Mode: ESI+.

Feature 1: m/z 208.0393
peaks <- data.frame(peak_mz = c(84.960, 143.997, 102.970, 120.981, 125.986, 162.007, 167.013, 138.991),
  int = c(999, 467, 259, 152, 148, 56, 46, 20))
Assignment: Reads as calcium adduct ion (CaC7H10N3O2+). (p = 0.80). Eluted at 9.0 min.

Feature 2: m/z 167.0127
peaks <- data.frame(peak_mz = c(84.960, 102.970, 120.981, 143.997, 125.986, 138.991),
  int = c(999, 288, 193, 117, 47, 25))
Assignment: Reads as inorganic or metal-containing ion. (p = 0.80). Eluted at 8.9 min.

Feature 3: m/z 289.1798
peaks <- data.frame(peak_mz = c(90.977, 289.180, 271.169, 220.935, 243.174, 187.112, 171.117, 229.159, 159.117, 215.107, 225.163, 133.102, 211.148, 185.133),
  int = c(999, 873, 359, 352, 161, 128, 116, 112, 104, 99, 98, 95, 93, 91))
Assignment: Composition C18H25O3+; not identified further. This scan alone may not settle the call. Eluted at 9.2 min.

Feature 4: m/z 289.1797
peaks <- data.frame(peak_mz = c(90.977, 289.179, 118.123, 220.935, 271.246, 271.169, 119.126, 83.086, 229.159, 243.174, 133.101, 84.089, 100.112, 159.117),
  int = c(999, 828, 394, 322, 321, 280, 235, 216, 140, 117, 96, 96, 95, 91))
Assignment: Tentative composition C18H25O3+. Some main peaks are unassigned, so the spectrum may be mixed. Eluted at 8.9 min.

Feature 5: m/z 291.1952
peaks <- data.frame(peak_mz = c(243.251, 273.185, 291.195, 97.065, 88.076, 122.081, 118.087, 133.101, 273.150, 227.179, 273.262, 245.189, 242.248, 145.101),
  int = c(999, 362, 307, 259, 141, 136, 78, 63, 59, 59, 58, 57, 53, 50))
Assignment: Composition C18H27O3+; not identified further. Eluted at 8.9 min.

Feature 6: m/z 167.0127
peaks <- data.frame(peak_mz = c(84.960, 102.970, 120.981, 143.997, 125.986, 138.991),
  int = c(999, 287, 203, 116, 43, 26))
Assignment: Reads as inorganic or metal-containing ion. (p = 0.80). Eluted at 9.2 min.

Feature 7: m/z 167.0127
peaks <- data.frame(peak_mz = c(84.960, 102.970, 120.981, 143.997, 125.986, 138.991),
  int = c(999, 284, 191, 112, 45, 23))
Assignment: Reads as inorganic or metal-containing ion. (p = 0.80). Eluted at 9.0 min.

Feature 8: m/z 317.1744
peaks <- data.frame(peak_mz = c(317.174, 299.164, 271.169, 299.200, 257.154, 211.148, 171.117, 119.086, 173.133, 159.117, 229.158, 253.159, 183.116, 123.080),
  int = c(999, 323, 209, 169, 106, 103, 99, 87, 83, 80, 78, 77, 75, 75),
  label = c("C19H25O4+ precursor", "C19H23O3+ loss of H2O", "C18H23O2+ loss of CH2O2", NA, "C17H21O2+ loss of C2H4O2", "C16H19+", "C13H15+", "C9H11+", "C13H17+", "C12H15+", "C16H21O+ loss of C3H4O3", "C18H21O+ loss of CH2O2 + H2O", "C14H15+", "C8H11O+"))
Assignment: Likely formula C19H24O4 ([M+H]+, ion C19H25O4+). (p = 0.71). Eluted at 8.9 min.

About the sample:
Source given for the study: environmental samples
Instrument: Q Exactive
Study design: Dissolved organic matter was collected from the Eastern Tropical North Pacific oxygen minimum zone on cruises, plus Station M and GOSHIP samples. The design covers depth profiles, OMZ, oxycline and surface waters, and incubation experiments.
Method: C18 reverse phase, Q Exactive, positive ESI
Extract: solid phase extraction (PPL), methanol
Material: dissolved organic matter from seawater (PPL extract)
Dataset: Lab ETNP 2017 and 2018
